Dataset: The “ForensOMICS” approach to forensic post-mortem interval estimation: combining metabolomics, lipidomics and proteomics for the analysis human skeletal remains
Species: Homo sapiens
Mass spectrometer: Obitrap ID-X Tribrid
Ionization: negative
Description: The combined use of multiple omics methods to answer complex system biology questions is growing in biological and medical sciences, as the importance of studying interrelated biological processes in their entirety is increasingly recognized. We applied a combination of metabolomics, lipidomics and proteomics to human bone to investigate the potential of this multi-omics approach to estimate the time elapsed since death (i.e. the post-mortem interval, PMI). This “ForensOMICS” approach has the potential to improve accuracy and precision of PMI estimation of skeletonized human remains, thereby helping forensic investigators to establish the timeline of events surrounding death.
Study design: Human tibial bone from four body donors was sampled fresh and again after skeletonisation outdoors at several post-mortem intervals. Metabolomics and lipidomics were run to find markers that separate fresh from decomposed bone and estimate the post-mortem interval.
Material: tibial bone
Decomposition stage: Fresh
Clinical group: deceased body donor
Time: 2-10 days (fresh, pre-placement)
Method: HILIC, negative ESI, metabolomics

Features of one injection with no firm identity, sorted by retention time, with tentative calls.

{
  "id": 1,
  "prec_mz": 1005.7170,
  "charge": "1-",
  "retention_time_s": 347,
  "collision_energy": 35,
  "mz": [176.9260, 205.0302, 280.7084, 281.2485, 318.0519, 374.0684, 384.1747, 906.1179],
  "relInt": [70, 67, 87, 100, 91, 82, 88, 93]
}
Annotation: Ion formula probably C58H102O11P-.
Fragment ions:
  m/z 281.2485 C18H33O2-

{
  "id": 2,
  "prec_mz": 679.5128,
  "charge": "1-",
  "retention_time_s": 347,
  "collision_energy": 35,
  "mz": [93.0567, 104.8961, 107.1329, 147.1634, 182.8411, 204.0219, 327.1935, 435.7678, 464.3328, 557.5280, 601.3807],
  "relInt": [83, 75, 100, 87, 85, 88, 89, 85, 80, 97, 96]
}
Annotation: Ion formula probably C40H71O8-. This scan alone may not settle the call. Some main peaks are unassigned, so the spectrum may be mixed.

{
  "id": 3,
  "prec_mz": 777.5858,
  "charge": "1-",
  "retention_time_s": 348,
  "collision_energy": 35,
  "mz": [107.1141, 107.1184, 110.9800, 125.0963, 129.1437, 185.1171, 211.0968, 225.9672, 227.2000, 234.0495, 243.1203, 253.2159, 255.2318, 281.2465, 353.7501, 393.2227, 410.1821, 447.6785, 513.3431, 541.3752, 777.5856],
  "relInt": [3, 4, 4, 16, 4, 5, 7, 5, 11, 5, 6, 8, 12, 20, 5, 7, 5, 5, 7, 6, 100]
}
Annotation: Ion formula probably C46H81O9-.
Fragment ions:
  m/z 777.5856 C46H81O9- (precursor)
  m/z 541.3752 C30H53O8-
  m/z 513.3431 C28H49O8-
  m/z 393.2227 C29H29O-
  m/z 281.2465 C18H33O2-
  m/z 255.2318 C16H31O2-
  m/z 253.2159 C16H29O2-
  m/z 227.2000 C14H27O2-
  m/z 211.0968 C11H15O4-
  m/z 185.1171 C10H17O3-
  m/z 125.0963 C8H13O-

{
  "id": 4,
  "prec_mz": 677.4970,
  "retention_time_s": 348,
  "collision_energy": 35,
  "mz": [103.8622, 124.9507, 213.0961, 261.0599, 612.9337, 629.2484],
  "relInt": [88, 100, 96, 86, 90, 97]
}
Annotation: Ion formula probably C40H69O8-. This scan alone may not settle the call. Some main peaks are unassigned, so the spectrum may be mixed.

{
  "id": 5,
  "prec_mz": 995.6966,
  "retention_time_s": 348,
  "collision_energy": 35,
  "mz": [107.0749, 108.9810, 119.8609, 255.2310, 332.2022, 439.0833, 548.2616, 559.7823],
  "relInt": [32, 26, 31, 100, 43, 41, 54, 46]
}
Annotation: A weak lead: PI O-47:5, C56H101O12P, [M-H]-.

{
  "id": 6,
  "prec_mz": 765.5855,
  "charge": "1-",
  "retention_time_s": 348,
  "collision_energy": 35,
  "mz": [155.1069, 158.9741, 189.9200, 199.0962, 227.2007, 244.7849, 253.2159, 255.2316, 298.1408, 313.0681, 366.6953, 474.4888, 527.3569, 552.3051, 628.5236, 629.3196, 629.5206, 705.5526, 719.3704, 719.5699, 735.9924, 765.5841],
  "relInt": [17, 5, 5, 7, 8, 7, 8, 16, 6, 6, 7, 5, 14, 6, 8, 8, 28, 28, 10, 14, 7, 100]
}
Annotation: Ion formula probably C45H81O9-. This scan alone may not settle the call.

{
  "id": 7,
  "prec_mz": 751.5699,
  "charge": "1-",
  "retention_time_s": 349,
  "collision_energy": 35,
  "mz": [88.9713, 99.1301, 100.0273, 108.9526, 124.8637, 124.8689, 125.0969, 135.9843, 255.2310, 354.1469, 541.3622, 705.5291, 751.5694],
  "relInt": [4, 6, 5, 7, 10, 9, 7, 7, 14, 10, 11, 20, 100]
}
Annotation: Ion formula probably C44H79O9-. This scan alone may not settle the call.

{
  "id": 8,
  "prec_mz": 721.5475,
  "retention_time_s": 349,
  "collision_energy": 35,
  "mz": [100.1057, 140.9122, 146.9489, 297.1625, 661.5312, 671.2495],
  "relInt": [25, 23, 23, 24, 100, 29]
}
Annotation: Ion formula probably C38H78N2O8P-. This scan alone may not settle the call.

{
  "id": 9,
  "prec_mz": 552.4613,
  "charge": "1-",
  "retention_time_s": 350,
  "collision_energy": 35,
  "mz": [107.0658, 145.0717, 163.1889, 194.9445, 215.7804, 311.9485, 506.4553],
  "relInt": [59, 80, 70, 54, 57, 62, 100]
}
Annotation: Ion formula probably C33H62NO5-. Some main peaks are unassigned, so the spectrum may be mixed.

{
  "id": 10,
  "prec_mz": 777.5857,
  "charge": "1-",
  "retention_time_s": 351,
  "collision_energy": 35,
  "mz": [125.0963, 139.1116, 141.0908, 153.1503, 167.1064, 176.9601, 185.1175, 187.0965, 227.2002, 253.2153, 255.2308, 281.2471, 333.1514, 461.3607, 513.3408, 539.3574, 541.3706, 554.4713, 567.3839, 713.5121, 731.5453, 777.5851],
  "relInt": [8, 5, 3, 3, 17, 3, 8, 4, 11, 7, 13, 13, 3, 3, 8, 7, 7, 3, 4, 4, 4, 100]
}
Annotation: Ion formula probably C46H81O9-.
Fragment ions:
  m/z 777.5851 C46H81O9- (precursor)
  m/z 731.5453 C44H75O8- (C2H6O lost)
  m/z 567.3839 C32H55O8-
  m/z 541.3706 C30H53O8-
  m/z 539.3574 C30H51O8-
  m/z 513.3408 C28H49O8-
  m/z 461.3607 C29H49O4-
  m/z 281.2471 C18H33O2-
  m/z 255.2308 C16H31O2-
  m/z 253.2153 C16H29O2-
  m/z 227.2002 C14H27O2-
  m/z 187.0965 C9H15O4-
  m/z 185.1175 C10H17O3-
  m/z 167.1064 C10H15O2-
  m/z 141.0908 C8H13O2-
  m/z 139.1116 C9H15O-
  m/z 125.0963 C8H13O-

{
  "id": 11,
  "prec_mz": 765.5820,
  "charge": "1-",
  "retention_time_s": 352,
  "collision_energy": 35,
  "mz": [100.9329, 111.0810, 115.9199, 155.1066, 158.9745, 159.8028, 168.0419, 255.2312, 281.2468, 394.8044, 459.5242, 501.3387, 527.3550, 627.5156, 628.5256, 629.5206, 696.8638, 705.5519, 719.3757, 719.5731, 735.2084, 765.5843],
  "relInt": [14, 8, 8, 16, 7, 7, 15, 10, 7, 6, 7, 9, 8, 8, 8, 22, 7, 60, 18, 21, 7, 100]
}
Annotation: Ion formula probably C45H81O9-. This scan alone may not settle the call.

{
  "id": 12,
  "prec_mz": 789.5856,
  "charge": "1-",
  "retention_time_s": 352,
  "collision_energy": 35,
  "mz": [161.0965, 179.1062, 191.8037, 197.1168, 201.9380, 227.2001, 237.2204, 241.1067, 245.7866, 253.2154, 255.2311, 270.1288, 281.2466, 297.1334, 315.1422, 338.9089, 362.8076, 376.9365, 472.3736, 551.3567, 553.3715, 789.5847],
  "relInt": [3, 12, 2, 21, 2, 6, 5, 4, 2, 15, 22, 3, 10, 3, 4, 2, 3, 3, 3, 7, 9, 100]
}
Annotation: Ion formula probably C47H81O9-.
Fragment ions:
  m/z 789.5847 C47H81O9- (precursor)
  m/z 553.3715 C31H53O8-
  m/z 551.3567 C31H51O8-
  m/z 315.1422 C15H23O7-
  m/z 297.1334 C15H21O6-
  m/z 281.2466 C18H33O2-
  m/z 255.2311 C16H31O2-
  m/z 253.2154 C16H29O2-
  m/z 241.1067 C12H17O5-
  m/z 237.2204 C16H29O-
  m/z 227.2001 C14H27O2-
  m/z 197.1168 C11H17O3-
  m/z 179.1062 C11H15O2-
  m/z 161.0965 C11H13O-

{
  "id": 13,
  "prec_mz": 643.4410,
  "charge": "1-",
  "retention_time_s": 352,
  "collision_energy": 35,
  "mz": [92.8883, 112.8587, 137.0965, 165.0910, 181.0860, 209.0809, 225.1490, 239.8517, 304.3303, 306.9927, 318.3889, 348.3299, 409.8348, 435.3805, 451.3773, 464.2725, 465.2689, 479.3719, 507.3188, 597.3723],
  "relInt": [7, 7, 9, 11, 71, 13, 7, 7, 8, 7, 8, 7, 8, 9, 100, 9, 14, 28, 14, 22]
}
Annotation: Ion formula probably C35H63O10-.
Fragment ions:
  m/z 507.3188 C25H47O10-
  m/z 479.3719 C29H51O5-
  m/z 465.2689 C22H41O10-
  m/z 451.3773 C28H51O4-
  m/z 435.3805 C28H51O3-
  m/z 225.1490 C13H21O3-
  m/z 209.0809 C11H13O4-
  m/z 181.0860 C10H13O3-
  m/z 165.0910 C10H13O2-
  m/z 137.0965 C9H13O-

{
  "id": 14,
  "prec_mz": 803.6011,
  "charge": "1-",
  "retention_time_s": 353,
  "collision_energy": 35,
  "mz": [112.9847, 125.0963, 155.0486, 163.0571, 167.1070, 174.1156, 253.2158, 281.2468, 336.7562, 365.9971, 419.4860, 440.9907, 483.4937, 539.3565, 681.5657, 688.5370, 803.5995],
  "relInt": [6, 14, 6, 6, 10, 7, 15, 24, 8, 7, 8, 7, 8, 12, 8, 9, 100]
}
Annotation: Ion formula probably C48H83O9-.
Fragment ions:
  m/z 803.5995 C48H83O9- (precursor)
  m/z 681.5657 C41H77O7-
  m/z 539.3565 C30H51O8-
  m/z 483.4937 C35H63-
  m/z 281.2468 C18H33O2-
  m/z 253.2158 C16H29O2-
  m/z 167.1070 C10H15O2-
  m/z 155.0486 C11H7O-
  m/z 125.0963 C8H13O-

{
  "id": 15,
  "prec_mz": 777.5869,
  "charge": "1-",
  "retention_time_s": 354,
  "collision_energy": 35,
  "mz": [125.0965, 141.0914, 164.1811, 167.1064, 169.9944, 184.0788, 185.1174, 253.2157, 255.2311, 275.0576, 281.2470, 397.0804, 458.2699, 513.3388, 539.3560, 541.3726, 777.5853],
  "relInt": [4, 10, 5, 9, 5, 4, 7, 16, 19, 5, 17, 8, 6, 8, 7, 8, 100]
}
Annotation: Ion formula probably C46H81O9-.
Fragment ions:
  m/z 777.5853 C46H81O9- (precursor)
  m/z 541.3726 C30H53O8-
  m/z 539.3560 C30H51O8-
  m/z 513.3388 C28H49O8-
  m/z 281.2470 C18H33O2-
  m/z 275.0576 C14H11O6-
  m/z 255.2311 C16H31O2-
  m/z 253.2157 C16H29O2-
  m/z 185.1174 C10H17O3-
  m/z 167.1064 C10H15O2-
  m/z 141.0914 C8H13O2-
  m/z 125.0965 C8H13O-

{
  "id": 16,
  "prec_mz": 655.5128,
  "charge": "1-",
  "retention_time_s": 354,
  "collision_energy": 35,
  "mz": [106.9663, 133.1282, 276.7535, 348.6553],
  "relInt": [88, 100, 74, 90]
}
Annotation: Likely inorganic or metal-containing ion.

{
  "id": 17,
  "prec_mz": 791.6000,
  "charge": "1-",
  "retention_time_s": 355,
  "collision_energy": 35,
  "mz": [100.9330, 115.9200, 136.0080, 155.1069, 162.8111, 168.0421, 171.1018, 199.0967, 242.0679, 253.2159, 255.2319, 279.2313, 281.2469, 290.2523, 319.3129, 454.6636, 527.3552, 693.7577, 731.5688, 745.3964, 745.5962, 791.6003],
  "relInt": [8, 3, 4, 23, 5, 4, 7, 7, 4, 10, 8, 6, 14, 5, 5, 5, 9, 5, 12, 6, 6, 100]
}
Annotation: Ion formula probably C47H83O9-. This scan alone may not settle the call.
Fragment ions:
  m/z 791.6003 C47H83O9- (precursor)
  m/z 745.5962 C46H81O7- (CH2O2 lost)
  m/z 527.3552 C29H51O8-
  m/z 281.2469 C18H33O2-
  m/z 279.2313 C18H31O2-
  m/z 255.2319 C16H31O2-
  m/z 253.2159 C16H29O2-
  m/z 199.0967 C10H15O4-
  m/z 171.1018 C9H15O3-
  m/z 155.1069 C9H15O2-

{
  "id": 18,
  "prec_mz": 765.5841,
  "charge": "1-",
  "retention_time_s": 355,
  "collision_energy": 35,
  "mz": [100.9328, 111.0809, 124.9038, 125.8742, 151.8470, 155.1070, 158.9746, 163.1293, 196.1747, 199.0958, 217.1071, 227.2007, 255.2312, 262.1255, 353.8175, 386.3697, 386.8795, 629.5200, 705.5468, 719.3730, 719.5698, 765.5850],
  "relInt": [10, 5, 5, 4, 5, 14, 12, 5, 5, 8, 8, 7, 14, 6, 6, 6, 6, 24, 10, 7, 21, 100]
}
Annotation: Ion formula probably C45H81O9-. This scan alone may not settle the call.

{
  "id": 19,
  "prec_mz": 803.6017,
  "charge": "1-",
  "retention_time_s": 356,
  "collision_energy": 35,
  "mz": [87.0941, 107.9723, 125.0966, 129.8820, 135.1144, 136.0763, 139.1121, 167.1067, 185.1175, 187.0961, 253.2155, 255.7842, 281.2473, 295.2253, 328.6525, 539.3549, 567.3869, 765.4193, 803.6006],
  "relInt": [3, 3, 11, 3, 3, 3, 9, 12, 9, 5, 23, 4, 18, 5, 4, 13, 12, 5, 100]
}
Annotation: Ion formula probably C48H83O9-.
Fragment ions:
  m/z 803.6006 C48H83O9- (precursor)
  m/z 567.3869 C32H55O8-
  m/z 539.3549 C30H51O8-
  m/z 295.2253 C18H31O3-
  m/z 281.2473 C18H33O2-
  m/z 253.2155 C16H29O2-
  m/z 187.0961 C9H15O4-
  m/z 185.1175 C10H17O3-
  m/z 167.1067 C10H15O2-
  m/z 139.1121 C9H15O-
  m/z 125.0966 C8H13O-

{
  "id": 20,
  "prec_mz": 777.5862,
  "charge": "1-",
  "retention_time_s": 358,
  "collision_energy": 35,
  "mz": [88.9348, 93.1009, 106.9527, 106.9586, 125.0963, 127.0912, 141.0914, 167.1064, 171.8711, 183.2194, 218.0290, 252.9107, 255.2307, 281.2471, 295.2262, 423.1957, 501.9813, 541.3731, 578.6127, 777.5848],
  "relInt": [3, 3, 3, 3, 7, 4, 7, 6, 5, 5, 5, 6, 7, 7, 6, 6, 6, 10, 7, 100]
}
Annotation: Composition C46H81O9-; not identified further. This scan alone may not settle the call.

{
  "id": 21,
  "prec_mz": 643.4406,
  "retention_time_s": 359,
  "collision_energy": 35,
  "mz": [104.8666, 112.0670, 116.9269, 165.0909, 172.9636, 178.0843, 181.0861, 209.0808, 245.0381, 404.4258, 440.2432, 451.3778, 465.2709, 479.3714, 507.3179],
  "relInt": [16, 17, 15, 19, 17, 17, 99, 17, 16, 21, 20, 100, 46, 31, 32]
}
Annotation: Ion formula probably C35H63O10-.
Fragment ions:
  m/z 507.3179 C25H47O10-
  m/z 479.3714 C29H51O5-
  m/z 465.2709 C22H41O10-
  m/z 451.3778 C28H51O4-
  m/z 209.0808 C11H13O4-
  m/z 181.0861 C10H13O3-
  m/z 165.0909 C10H13O2-

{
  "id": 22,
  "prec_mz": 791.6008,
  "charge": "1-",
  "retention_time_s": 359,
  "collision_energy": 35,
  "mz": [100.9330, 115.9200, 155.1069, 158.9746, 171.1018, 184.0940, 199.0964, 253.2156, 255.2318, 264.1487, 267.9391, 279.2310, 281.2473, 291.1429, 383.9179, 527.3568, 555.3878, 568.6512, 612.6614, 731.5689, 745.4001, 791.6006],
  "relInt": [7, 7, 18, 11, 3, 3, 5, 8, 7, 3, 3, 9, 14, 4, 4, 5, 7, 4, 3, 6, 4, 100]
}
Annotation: Ion formula probably C47H83O9-.
Fragment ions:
  m/z 791.6006 C47H83O9- (precursor)
  m/z 555.3878 C31H55O8-
  m/z 527.3568 C29H51O8-
  m/z 291.1429 C13H23O7-
  m/z 281.2473 C18H33O2-
  m/z 279.2310 C18H31O2-
  m/z 255.2318 C16H31O2-
  m/z 253.2156 C16H29O2-
  m/z 199.0964 C10H15O4-
  m/z 171.1018 C9H15O3-
  m/z 155.1069 C9H15O2-
